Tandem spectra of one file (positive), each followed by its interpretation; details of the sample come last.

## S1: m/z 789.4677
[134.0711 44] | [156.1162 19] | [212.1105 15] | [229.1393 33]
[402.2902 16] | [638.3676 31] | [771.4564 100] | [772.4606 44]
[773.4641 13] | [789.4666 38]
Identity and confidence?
Neutral losses: H2O to 771.4564. Low-mass fragments fit 134.0711 C7H8N3+. Eluted at 56 s.

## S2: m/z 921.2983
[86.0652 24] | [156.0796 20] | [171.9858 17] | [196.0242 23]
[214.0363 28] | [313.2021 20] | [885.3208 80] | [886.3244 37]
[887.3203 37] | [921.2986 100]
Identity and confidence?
Neutral losses: HCl to 885.3208. Eluted at 40 s.

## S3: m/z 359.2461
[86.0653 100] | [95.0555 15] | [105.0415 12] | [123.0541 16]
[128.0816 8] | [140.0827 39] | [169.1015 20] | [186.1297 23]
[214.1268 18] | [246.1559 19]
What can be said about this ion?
Low-mass fragments fit 169.1015 C13H13+, 128.0816 C5H10N3O+. Eluted at 19 s.

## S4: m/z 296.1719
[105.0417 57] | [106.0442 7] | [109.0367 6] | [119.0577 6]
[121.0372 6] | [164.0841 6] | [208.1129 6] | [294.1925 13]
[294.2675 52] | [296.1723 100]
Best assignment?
No annotation. Eluted at 25 s.

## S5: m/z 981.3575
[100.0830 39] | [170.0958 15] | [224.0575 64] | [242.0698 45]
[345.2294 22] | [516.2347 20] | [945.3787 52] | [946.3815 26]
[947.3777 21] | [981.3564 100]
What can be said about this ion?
Neutral losses: HCl to 945.3787. Low-mass fragments fit 170.0958 C12H12N+. Eluted at 56 s.

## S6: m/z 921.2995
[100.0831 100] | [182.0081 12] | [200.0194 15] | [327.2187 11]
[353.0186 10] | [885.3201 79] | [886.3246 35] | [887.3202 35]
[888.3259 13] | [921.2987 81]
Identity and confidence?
Neutral losses: HCl to 885.3201. Eluted at 37 s.

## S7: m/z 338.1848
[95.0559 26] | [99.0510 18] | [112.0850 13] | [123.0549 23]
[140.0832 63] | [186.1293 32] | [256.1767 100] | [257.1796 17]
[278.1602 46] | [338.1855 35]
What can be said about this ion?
Low-mass fragments fit 123.0549 C6H7N2O+. Eluted at 36 s.

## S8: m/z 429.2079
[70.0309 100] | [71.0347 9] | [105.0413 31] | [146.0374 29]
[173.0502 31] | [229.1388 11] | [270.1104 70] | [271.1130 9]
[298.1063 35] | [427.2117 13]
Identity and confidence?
No annotation. Eluted at 26 s.

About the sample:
Organism: Lyngbya sp.
Instrument: impact HD
Sample metadata: material: cyanobacterial biomass; setting: Puerto Rico; extract: dichloromethane-methanol (2:1)
Dataset: Moorena bouillonii extracts
Keywords: Cyanobacterium, Moorena bouillonii
Repository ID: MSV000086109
